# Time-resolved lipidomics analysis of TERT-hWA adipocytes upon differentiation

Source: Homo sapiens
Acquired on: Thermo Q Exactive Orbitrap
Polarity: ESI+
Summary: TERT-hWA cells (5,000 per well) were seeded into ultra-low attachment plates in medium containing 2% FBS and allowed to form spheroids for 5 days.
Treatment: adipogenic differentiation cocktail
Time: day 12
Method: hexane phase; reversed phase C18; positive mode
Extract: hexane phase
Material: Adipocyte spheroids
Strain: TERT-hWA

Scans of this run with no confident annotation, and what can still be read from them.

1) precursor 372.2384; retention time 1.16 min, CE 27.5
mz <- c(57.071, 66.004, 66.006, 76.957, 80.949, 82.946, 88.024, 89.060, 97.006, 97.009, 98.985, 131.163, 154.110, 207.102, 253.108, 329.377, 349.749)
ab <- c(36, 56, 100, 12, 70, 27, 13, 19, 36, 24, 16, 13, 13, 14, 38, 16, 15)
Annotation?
Small ions: 89.060 C4H9O2+, 57.071 C4H9+. Commonly read as 89.060 (polyethylene glycol unit), though other structures fit. The spectrum may be mixed.

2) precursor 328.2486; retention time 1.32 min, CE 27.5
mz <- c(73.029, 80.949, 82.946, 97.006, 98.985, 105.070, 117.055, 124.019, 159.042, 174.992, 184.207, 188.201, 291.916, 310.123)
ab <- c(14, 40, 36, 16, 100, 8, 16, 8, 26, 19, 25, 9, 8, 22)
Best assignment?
Ion formula probably C18H34NO4+. A better scan would help confirm this. The spectrum may be mixed.

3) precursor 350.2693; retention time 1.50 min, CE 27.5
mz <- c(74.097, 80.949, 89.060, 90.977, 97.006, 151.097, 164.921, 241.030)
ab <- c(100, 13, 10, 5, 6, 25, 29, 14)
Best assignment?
Ion formula probably C21H36NO3+. The spectrum may be mixed.
Peaks: 74.097 C4H12N+

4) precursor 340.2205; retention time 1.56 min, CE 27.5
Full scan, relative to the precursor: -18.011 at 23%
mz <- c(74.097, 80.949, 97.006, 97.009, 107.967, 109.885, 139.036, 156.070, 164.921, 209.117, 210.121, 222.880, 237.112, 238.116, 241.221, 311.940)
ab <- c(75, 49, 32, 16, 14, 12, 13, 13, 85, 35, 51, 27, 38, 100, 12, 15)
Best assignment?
Ion formula probably C19H31O5+. The selected precursor is its M+1 isotope peak.

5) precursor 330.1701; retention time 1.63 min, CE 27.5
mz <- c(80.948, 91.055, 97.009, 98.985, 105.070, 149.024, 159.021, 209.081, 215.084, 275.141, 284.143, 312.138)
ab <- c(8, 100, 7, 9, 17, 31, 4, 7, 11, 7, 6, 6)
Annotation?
Likely Benzyl butyl phthalate, CCCCOC(=O)c1ccccc1C(=O)OCc1ccccc1 or a close isomer (C19H20O4, [M+NH4]+). Likely class: Benzene and substituted derivatives. The spectrum may be mixed.
Structure candidates for C19H20O4 [M+NH4]+, most likely first: 0.79 Benzyl butyl phthalate, CCCCOC(=O)c1ccccc1C(=O)OCc1ccccc1; 0.21 something else
Peaks: 209.081 C11H13O4+ (loss of C8H11N); 149.024 C8H5O3+ (loss of C11H19NO); 105.070 C8H9+; 91.055 C7H7+

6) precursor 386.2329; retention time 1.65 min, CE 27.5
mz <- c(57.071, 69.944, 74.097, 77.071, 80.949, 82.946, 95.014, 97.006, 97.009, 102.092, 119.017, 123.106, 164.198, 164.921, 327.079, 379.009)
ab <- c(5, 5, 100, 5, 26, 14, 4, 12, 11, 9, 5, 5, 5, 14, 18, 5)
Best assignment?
Small ions: 102.092 C5H12NO+, 77.071 C2H9N2O+, 74.097 C4H12N+. The spectrum may be mixed.

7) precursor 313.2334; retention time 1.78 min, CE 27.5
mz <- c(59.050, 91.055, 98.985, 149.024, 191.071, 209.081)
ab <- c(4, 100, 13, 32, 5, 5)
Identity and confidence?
Ion formula probably C14H35NO4P+. Likely class: Organic phosphoric acids and derivatives. The selected precursor is its M+1 isotope peak. The spectrum may be mixed.

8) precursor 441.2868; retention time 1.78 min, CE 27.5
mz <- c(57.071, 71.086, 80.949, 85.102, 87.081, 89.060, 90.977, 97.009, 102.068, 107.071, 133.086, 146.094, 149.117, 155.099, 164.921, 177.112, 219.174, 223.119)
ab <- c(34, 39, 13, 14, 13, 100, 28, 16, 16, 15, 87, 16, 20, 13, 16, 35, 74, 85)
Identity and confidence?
Ranked ion formulas (unconfirmed): C24H41O7+ (78% of fragment height). Small ions: 149.117 C7H17O3+, 107.071 C4H11O3+, 89.060 C4H9O2+, 87.081 C5H11O+, 85.102 C6H13+, 71.086 C5H11+, 57.071 C4H9+. Commonly read as 89.060 (polyethylene glycol unit), though other structures fit. The spectrum may be mixed.

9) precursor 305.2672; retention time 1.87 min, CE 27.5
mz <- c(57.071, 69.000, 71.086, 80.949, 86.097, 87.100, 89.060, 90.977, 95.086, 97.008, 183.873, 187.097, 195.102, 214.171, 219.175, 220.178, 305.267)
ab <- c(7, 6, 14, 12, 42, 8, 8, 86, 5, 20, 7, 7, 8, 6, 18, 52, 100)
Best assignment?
The ion is C20H34NO+. The selected precursor is its M+1 isotope peak. The spectrum may be mixed.

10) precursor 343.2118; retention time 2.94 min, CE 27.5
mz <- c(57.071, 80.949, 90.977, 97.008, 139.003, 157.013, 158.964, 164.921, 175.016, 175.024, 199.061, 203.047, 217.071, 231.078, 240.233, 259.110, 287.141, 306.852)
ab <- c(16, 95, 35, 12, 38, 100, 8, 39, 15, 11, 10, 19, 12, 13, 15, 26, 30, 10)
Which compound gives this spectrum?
Likely formula C18H30O6 ([M+H]+, ion C18H31O6+). Much of the strong signal is not assigned to this ion. The spectrum may be mixed.

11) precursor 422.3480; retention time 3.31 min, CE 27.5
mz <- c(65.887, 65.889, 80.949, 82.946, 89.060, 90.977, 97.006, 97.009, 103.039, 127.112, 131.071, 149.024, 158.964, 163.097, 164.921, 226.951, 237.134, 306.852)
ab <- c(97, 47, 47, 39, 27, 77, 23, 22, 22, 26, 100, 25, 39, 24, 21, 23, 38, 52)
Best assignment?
Small ions: 131.071 C6H11O3+, 103.039 C4H7O3+, 89.060 C4H9O2+. Commonly read as 89.060 (polyethylene glycol unit), though other structures fit. The spectrum may be mixed.

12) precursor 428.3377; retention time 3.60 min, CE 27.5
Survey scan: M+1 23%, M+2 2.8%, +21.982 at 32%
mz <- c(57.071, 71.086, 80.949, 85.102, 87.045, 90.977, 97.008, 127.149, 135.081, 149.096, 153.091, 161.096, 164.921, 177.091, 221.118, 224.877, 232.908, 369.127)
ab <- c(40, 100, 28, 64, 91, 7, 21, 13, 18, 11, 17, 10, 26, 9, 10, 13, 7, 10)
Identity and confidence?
Likely formula C24H42O5 ([M+NH4]+, ion C24H46NO5+).
Peaks: 221.118 C13H17O3+; 177.091 C11H13O2+; 161.096 C11H13O+; 153.091 C9H13O2+; 149.096 C10H13O+; 135.081 C9H11O+; 127.149 C9H19+; 87.045 C4H7O2+; 85.102 C6H13+; 71.086 C5H11+; 57.071 C4H9+

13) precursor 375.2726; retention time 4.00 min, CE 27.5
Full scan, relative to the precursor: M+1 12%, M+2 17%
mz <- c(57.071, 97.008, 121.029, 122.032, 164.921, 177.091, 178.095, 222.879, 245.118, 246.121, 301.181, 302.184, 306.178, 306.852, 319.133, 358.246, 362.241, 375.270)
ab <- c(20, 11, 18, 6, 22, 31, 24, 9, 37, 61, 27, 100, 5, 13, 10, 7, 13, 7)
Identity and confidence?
The ion is C23H36NO3+. The selected precursor is its M+1 isotope peak.

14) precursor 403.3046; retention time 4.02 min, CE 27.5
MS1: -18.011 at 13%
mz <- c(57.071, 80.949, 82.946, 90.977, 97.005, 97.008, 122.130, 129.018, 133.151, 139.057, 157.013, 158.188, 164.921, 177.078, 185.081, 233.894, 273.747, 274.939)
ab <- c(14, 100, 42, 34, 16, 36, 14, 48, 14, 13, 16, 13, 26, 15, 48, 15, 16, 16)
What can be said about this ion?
Ion formula probably C25H40NO3+. The selected precursor is its M+1 isotope peak.

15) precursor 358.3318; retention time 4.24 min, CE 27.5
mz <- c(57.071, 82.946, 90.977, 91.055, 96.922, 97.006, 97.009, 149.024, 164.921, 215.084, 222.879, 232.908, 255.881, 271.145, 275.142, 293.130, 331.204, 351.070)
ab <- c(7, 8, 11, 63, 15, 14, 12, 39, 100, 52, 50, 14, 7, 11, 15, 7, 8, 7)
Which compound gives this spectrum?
Small ions: 91.055 C7H7+, 57.071 C4H9+. Commonly read as 91.055 (benzyl or tropylium), though other structures fit. The spectrum may be mixed.

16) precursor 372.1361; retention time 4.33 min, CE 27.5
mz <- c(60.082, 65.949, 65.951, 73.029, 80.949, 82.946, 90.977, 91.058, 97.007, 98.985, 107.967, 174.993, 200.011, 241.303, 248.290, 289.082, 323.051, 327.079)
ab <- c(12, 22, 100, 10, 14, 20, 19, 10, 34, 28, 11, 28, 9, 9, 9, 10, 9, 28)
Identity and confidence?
Small ions: 73.029 C3H5O2+, 60.082 C3H10N+. The spectrum may be mixed.

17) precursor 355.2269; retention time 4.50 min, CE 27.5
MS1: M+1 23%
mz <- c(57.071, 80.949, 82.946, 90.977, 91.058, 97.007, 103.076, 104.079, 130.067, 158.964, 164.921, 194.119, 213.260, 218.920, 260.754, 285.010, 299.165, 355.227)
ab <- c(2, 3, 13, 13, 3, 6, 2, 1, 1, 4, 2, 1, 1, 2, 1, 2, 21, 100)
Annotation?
Mass differences fit C4H8 to 299.165. Small ions: 103.076 C5H11O2+, 57.071 C4H9+.

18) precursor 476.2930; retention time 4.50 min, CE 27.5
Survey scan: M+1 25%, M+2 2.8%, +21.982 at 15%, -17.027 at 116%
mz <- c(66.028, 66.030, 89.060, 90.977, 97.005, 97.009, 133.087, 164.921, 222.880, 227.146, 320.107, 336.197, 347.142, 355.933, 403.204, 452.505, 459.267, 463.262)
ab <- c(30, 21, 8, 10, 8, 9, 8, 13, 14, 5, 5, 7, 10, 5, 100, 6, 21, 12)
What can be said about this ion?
Mass differences fit NH3 to 459.267. Small ions: 133.087 C6H13O3+, 89.060 C4H9O2+.

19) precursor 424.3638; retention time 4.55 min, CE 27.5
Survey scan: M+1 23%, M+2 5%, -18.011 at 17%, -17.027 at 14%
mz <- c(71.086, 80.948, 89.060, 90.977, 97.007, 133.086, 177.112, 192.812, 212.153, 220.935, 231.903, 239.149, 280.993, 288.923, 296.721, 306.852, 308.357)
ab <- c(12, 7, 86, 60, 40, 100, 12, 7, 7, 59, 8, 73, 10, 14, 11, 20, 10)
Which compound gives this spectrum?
Likely Laureth-5, CCCCCCCCCCCCOCCOCCOCCOCCOCCO or a close isomer (C22H46O6, [M+NH4]+). A better scan would help confirm this.
Structure candidates for C22H46O6 [M+NH4]+, most likely first: 0.76 Laureth-5, CCCCCCCCCCCCOCCOCCOCCOCCOCCO; 0.24 something else
Peaks: 239.149 C10H23O6+ (loss of C12H27N); 71.086 C5H11+

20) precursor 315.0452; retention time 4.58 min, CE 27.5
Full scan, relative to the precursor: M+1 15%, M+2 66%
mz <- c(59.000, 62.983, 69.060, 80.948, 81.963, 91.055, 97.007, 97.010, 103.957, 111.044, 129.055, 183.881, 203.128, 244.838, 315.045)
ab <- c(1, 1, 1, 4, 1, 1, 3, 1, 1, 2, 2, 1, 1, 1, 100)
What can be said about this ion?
Small ions: 129.055 C6H9O3+, 111.044 C6H7O2+, 91.055 C7H7+. Commonly read as 91.055 (benzyl or tropylium), though other structures fit.

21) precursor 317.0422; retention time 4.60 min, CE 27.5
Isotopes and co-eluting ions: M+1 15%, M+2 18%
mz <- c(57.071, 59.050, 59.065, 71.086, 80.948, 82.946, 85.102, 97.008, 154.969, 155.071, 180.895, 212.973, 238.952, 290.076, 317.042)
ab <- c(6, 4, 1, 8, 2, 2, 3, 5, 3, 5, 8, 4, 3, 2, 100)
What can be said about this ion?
Small ions: 85.102 C6H13+, 71.086 C5H11+, 59.050 C3H7O+, 57.071 C4H9+.

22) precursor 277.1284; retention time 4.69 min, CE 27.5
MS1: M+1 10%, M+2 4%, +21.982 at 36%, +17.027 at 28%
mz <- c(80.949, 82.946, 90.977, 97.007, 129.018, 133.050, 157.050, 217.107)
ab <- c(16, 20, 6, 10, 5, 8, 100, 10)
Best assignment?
[M+H]+ of C12H20O7, probably Triethyl citrate, CCOC(=O)CC(O)(CC(=O)OCC)C(=O)OCC. Likely class: Carboxylic acids and derivatives.
Structure candidates for C12H20O7 [M+H]+, most likely first: 0.86 Triethyl citrate, CCOC(=O)CC(O)(CC(=O)OCC)C(=O)OCC; 0.14 something else
Peaks: 217.107 C10H17O5+ (loss of C2H4O2); 157.050 C7H9O4+ (loss of C5H12O3); 133.050 C5H9O4+ (loss of C7H12O3); 129.018 C5H5O4+ (loss of C7H16O3)

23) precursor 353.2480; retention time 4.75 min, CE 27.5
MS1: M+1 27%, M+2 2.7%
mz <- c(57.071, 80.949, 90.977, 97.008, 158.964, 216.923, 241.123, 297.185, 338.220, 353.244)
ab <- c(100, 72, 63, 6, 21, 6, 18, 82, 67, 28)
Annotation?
Mass differences fit C4H8 to 297.185. Small ions: 57.071 C4H9+.

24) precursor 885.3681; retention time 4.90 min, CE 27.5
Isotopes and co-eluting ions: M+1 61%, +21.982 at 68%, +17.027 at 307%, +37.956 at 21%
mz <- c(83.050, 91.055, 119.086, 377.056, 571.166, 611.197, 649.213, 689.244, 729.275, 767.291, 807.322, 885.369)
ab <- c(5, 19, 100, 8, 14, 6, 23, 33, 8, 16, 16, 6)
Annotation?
Tentatively CC(C)(c1ccccc1)c1ccc(OP2(=O)OCC3(CO2)COP(=O)(Oc2ccc(C(C)(C)c4ccccc4)cc2C(C)(C)c2ccccc2)OC3)c(C(C)(C)c2ccccc2)c1 (C53H58O8P2, [M+H]+).
Structure candidates for C53H58O8P2 [M+H]+, most likely first: 0.57 CC(C)(c1ccccc1)c1ccc(OP2(=O)OCC3(CO2)COP(=O)(Oc2ccc(C(C)(C)c4ccccc4)cc2C(C)(C)c2ccccc2)OC3)c(C(C)(C)c2ccccc2)c1; 0.43 something else
Peaks: 885.369 C53H59O8P2+ precursor; 807.322 C47H53O8P2+ (loss of C6H6); 767.291 C44H49O8P2+ (loss of C9H10); 729.275 C41H47O8P2+ (loss of C12H12); 689.244 C38H43O8P2+ (loss of C15H16); 649.213 C35H39O8P2+; 611.197 C32H37O8P2+; 571.166 C29H33O8P2+; 377.056 C14H19O8P2+; 119.086 C9H11+; 91.055 C7H7+; 83.050 C5H7O+

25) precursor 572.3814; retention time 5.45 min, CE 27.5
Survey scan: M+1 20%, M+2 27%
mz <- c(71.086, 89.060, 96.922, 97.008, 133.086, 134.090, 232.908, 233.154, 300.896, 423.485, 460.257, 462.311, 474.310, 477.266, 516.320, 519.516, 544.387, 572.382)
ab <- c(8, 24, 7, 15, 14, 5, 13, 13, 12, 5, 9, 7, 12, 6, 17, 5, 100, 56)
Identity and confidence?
Mass differences fit CO to 544.387, C4H8 to 516.320. Small ions: 89.060 C4H9O2+, 71.086 C5H11+. Commonly read as 89.060 (polyethylene glycol unit), though other structures fit.
